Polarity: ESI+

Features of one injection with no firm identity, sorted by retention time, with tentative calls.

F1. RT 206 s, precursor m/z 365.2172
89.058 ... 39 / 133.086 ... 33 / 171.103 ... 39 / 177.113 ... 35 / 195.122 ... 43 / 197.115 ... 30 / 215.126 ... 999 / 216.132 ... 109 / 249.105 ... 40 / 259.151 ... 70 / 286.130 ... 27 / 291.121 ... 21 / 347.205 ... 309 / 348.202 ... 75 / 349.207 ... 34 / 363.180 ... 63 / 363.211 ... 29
Ion formula C17H33O8+; adduct and structure open. Another ion of the same compound would help confirm this.

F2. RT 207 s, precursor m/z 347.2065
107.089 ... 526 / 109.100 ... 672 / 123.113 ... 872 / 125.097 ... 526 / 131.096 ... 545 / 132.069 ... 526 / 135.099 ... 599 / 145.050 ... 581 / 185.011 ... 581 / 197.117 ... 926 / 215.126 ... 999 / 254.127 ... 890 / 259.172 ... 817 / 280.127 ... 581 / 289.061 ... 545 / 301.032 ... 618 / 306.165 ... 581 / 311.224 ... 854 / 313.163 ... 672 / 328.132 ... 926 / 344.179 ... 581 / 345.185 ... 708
Tentative composition C17H31O7+. Another ion of the same compound would help confirm this. Much of the strong signal is not assigned to this ion.

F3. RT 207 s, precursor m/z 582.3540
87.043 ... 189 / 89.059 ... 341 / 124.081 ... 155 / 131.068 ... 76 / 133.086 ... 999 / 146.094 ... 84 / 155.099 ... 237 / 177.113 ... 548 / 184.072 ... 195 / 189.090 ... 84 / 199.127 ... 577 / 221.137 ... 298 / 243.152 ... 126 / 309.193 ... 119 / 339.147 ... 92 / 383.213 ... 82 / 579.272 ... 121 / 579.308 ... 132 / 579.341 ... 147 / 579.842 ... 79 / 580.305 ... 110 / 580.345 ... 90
Small ions: 133.086 C6H13O3+, 89.059 C4H9O2+. Possible markers: 133.086 (polyethylene glycol unit), 89.059 (polyethylene glycol unit).
